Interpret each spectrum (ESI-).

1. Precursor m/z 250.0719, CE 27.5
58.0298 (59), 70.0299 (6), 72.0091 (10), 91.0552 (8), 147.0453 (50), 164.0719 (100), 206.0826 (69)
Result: [M-H]- of C12H13NO5, probably n-carboxyacetyl-d-phenylalanine, O=C(O)CC(=O)NC(Cc1ccccc1)C(=O)O. Estimated probability 0.71.
Peak formulas, by exact mass: 206.0826: C11H12NO3- loss of CO2; 164.0719: C9H10NO2- from *NC(Cc1ccccc1)C(=O)O; 147.0453: C9H7O2- from *C(Cc1ccccc1)C(=O)O; 91.0552: C7H7- from *Cc1ccccc1; 72.0091: C2H2NO2-; 70.0299: C3H4NO-; 58.0298: C2H4NO-
Candidates for C12H13NO5 [M-H]-, with the chance of each: n-carboxyacetyl-d-phenylalanine, O=C(O)CC(=O)NC(Cc1ccccc1)C(=O)O: 71%; other: 29%

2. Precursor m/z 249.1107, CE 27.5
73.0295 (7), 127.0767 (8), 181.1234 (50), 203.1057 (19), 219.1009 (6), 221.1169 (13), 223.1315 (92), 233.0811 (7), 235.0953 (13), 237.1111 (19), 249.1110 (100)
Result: Mass differences fit CO to 221.1169, CH2O2 to 203.1057. Small ions: 127.0767 C7H11O2-, 73.0295 C3H5O2-.

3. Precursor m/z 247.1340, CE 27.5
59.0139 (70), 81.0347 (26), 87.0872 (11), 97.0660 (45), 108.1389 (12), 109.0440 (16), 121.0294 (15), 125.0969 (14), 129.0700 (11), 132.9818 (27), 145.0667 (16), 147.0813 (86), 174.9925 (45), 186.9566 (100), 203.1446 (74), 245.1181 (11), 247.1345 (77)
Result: Ion formula C15H19O3-; adduct and structure open. Estimated probability 0.97.
Peak formulas, by exact mass: 247.1345: C15H19O3- precursor; 203.1446: C14H19O- loss of CO2; 147.0813: C10H11O-; 145.0667: C10H9O-; 125.0969: C8H13O-; 121.0294: C7H5O2-; 97.0660: C6H9O-; 81.0347: C5H5O-; 59.0139: C2H3O2-

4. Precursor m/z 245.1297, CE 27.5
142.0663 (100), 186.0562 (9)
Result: [M-H]- of C14H18N2O2, probably Hypaphorine, C[N+](C)(C)C(Cc1c[nH]c2ccccc12)C(=O)O. Estimated probability 0.73.
Peak formulas, by exact mass: 186.0562: C11H8NO2- from *C(Cc1c[nH]c2ccccc12)C(=O)O; 142.0663: C10H8N-
Candidates for C14H19N2O2 [M-H]-, with the chance of each: Hypaphorine, C[N+](C)(C)C(Cc1c[nH]c2ccccc12)C(=O)O: 73%; [1-carboxy-2-(1H-indol-2-yl)ethyl]-trimethylazanium, C[N+](C)(C)C(Cc1cc2ccccc2[nH]1)C(=O)O: 22%; other: 5%

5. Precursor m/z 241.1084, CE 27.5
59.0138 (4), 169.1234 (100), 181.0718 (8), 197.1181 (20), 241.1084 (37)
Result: Tentatively the lipid FA 12:3;O3 (C12H18O5, [M-H]-). Estimated probability 0.75.
Peak formulas, by exact mass: 241.1084: C12H17O5- precursor; 197.1181: C11H17O3- loss of CO2; 169.1234: C10H17O2- loss of C2O3; 59.0138: C2H3O2-

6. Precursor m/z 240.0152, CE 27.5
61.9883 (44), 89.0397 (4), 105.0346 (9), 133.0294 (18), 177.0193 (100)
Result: Ion formula C9H6NO7-; adduct and structure open.

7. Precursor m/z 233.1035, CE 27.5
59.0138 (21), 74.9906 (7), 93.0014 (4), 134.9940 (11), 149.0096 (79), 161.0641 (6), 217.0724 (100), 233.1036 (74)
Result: Formula candidates: C11H21OS2- (67% of fragment height). Small ions: 59.0138 C2H3O2-.

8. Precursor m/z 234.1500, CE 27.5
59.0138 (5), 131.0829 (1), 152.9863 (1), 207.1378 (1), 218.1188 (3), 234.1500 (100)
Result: Ion C14H20NO2-, likely [M-H]- of C14H21NO2; structure open. Estimated probability 0.81.
Peak formulas, by exact mass: 234.1500: C14H20NO2- precursor; 218.1188: C13H16NO2- loss of CH4; 59.0138: C2H3O2-

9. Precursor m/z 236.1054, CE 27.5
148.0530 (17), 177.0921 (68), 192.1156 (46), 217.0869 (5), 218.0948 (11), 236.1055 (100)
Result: Formula candidates: C9H19NO4P- (86% of fragment height). Mass differences fit H2O to 218.0948, CO2 to 192.1156.

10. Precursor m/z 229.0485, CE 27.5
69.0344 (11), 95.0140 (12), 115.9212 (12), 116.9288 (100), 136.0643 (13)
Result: Small ions: 95.0140 C5H3O2-, 69.0344 C4H5O-.

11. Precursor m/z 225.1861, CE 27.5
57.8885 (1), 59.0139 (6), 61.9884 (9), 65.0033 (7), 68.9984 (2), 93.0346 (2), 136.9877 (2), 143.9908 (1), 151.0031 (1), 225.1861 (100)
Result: Ion formula probably C14H25O2-. Estimated probability 0.51.
Peak formulas, by exact mass: 225.1861: C14H25O2- precursor; 93.0346: C6H5O-; 68.9984: C3HO2-; 65.0033: C4HO-; 59.0139: C2H3O2-

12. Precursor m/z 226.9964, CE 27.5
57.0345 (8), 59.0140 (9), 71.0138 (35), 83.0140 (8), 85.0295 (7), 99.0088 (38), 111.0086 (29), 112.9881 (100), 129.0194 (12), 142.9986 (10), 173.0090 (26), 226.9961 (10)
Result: Ion C6H8ClO7-, likely [M-H]- of C6H9ClO7; structure open. Estimated probability 0.80.
Peak formulas, by exact mass: 226.9961: C6H8ClO7- precursor; 173.0090: C6H5O6- loss of H3ClO; 142.9986: C5H3O5- loss of CH5ClO2; 129.0194: C5H5O4- loss of CH3ClO3; 112.9881: C4HO4-; 111.0086: C5H3O3-; 99.0088: C4H3O3-; 85.0295: C4H5O2-; 83.0140: C4H3O2-; 71.0138: C3H3O2-; 59.0140: C2H3O2-; 57.0345: C3H5O-
Candidates, with the chance of each: O=C1OC(C(O)CO)C2(O)OC12O as [M+Cl]-: 8%; 5-[(1S)-1,2-dihydroxyethyl]-4-hydroperoxyoxolane-2,3-dione, O=C1OC(C(O)CO)C(OO)C1=O as [M+Cl]-: 7%; 5-[(1S)-1,2-dihydroxyethyl]-3,3-dihydroxyoxolane-2,4-dione, O=C1OC(C(O)CO)C(=O)C1(O)O as [M+Cl]-: 6%; O=C(O)C(O)C(O)C(Cl)C(O)C(=O)O as [M-H]- (in silico): 4%; other: 75%

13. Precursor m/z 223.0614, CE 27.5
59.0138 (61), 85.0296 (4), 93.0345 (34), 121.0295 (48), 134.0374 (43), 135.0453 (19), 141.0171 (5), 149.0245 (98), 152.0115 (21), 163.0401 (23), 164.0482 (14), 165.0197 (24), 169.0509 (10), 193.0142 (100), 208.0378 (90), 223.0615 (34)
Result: Ion formula probably C11H11O5-. This spectrum alone may not be enough to confirm it. Estimated probability 0.81.
Peak formulas, by exact mass: 223.0615: C11H11O5- precursor; 208.0378: C10H8O5-•; 193.0142: C9H5O5- loss of C2H6; 169.0509: C8H9O4- loss of C3H2O; 165.0197: C8H5O4- loss of C3H6O; 164.0482: C9H8O3-•; 163.0401: C9H7O3- loss of C2H4O2; 152.0115: C7H4O4-•; 149.0245: C8H5O3- loss of C3H6O2; 135.0453: C8H7O2- loss of C3H4O3; 134.0374: C8H6O2-•; 121.0295: C7H5O2-; 93.0345: C6H5O-; 85.0296: C4H5O2-; 59.0138: C2H3O2-

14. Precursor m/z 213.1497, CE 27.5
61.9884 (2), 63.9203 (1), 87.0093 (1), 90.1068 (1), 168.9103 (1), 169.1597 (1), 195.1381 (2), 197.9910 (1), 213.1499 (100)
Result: Ion formula probably C12H21O3-.

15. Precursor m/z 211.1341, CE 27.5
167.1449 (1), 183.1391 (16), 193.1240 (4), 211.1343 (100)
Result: Likely the lipid FA 12:2;O (C12H20O3, [M-H]-). Estimated probability 0.77.
Peak formulas, by exact mass: 211.1343: C12H19O3- precursor; 193.1240: C12H17O2- loss of H2O; 183.1391: C11H19O2- loss of CO; 167.1449: C11H19O- loss of CO2

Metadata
Source given for the study: Cycas revoluta
Instrument: Q Exactive
Data set: Reference metabolome of Cycas revoluta, several tissues, redundant spectra removed
